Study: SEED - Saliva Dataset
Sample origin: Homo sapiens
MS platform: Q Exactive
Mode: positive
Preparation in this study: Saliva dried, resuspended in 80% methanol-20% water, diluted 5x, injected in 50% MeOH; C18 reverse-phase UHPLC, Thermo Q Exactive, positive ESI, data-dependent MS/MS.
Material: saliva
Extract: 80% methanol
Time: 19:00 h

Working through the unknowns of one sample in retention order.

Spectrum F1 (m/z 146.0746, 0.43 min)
70.0655	100	C4H8N+ (CH4N2S lost)
71.0732	20
72.0811	29	C4H10N+ (CH2N2S lost)
84.0809	90	C5H10N+ (H2N2S lost)
100.0757	17
102.0372	99	C4H8NS+ (CH4N2 lost)
104.0527	16	C4H10NS+ (CH2N2 lost)
119.0638	35	C4H11N2S+ (HCN lost)
122.0193	36
130.0863	37
Result: Ion C5H12N3S+, likely [M+H]+ of C5H11N3S; structure open. Confidence 0.84.

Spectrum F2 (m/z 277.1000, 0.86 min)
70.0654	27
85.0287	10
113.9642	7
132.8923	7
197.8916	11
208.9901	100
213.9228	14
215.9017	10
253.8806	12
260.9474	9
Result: Low-mass fragments fit 85.0287 C4H5O2+, 70.0654 C4H8N+. No confident formula. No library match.

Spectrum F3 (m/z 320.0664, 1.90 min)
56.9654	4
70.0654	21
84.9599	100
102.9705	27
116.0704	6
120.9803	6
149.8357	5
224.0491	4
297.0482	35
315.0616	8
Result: Low-mass fragments fit 116.0704 C5H10NO2+, 70.0654 C4H8N+. No confident formula. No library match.

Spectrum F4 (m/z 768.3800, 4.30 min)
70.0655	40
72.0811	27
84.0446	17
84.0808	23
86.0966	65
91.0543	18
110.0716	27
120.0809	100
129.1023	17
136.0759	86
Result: Low-mass fragments fit 136.0759 C8H10NO+, 129.1023 C6H13N2O+, 120.0809 C8H10N+, 110.0716 C5H8N3+, 91.0543 C7H7+, 86.0966 C5H12N+, 84.0808 C5H10N+, 84.0446 C4H6NO+, 72.0811 C4H10N+, 70.0655 C4H8N+. No confident formula. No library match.

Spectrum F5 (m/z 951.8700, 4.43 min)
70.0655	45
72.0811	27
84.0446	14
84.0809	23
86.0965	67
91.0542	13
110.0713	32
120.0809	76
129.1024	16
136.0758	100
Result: Low-mass fragments fit 136.0758 C8H10NO+, 129.1024 C6H13N2O+, 120.0809 C8H10N+, 110.0713 C5H8N3+, 91.0542 C7H7+, 86.0965 C5H12N+, 84.0809 C5H10N+, 84.0446 C4H6NO+, 72.0811 C4H10N+, 70.0655 C4H8N+. No confident formula. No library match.

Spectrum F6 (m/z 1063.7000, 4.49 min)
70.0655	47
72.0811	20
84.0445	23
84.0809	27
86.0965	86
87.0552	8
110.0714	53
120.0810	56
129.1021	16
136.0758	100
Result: Low-mass fragments fit 136.0758 C8H10NO+, 129.1021 C6H13N2O+, 120.0810 C8H10N+, 110.0714 C5H8N3+, 87.0552 C3H7N2O+, 86.0965 C5H12N+, 84.0809 C5H10N+, 84.0445 C4H6NO+, 72.0811 C4H10N+, 70.0655 C4H8N+. No confident formula. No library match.

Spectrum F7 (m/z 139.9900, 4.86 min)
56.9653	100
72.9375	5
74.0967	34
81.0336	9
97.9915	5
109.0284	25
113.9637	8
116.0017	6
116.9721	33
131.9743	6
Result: No confident formula. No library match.

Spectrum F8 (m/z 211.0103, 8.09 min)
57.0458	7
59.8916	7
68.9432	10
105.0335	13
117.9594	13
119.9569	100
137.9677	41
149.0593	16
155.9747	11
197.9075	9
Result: Likely inorganic or metal-containing ion. Confidence 0.80.

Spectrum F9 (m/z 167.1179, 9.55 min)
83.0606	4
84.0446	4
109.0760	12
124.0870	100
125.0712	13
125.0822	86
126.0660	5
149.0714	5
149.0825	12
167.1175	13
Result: Precursor loses C3H6 to 125.0712. Low-mass fragments fit 125.0822 C5H9N4+, 125.0712 C6H9N2O+, 124.0870 C6H10N3+, 109.0760 C6H9N2+. No confident formula. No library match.

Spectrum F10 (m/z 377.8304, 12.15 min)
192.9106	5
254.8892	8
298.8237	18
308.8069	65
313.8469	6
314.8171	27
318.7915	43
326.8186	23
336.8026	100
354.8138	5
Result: Likely inorganic or metal-containing ion. Confidence 0.80.
